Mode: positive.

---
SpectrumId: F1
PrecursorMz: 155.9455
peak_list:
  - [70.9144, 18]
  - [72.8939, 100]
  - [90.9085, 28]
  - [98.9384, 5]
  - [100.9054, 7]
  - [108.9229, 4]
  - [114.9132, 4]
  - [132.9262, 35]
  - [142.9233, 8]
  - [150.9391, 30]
Likely inorganic or metal-containing ion. (p = 0.80). Observed at 9.6 min.

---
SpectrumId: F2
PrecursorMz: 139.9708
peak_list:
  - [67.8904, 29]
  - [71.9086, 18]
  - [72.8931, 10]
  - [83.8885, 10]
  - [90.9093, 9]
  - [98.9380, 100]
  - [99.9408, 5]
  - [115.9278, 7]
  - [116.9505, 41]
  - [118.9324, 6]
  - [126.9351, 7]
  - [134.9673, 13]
Likely inorganic or metal-containing ion. (p = 0.80). Observed at 9.6 min.

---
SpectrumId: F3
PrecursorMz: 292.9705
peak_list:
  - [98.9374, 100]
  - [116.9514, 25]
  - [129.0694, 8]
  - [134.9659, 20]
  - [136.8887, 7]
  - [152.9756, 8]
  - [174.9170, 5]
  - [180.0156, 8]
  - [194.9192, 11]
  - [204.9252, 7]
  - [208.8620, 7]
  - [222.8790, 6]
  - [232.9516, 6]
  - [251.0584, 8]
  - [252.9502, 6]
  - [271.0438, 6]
Likely inorganic or metal-containing ion. (p = 0.80). Observed at 9.7 min.

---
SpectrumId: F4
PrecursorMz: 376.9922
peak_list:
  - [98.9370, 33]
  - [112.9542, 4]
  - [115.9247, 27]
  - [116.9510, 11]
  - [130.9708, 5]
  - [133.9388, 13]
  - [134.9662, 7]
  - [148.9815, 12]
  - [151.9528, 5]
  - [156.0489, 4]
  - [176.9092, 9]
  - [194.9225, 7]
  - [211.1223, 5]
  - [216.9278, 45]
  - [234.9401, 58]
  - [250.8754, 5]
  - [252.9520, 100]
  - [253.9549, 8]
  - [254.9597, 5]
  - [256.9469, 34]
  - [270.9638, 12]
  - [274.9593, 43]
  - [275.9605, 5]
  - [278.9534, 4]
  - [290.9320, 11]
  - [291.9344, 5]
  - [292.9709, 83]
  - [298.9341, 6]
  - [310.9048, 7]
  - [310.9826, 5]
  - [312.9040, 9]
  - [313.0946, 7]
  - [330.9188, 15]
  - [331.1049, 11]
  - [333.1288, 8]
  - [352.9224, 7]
Likely inorganic or metal-containing ion. (p = 0.80). Observed at 9.8 min.

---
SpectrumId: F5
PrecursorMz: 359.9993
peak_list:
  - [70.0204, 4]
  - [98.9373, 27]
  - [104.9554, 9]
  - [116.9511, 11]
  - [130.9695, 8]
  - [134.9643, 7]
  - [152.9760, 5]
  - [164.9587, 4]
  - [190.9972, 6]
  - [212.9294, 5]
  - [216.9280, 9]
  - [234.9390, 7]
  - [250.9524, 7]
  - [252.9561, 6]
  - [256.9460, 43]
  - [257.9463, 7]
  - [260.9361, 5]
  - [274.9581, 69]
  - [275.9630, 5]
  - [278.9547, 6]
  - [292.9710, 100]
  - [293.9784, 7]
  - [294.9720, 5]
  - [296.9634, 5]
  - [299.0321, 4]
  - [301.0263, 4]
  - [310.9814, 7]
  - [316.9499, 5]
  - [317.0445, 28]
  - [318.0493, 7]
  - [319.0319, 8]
Likely inorganic or metal-containing ion. (p = 0.80). Observed at 9.8 min.

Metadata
Species: Paenibacillus
MS platform: impact HD
Material: bacterial culture extract
Treatment: coffee extract
Time: 96 h
Medium: BHI
Title: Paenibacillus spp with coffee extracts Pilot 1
Tags: Paenibacillus, Coffee
MassIVE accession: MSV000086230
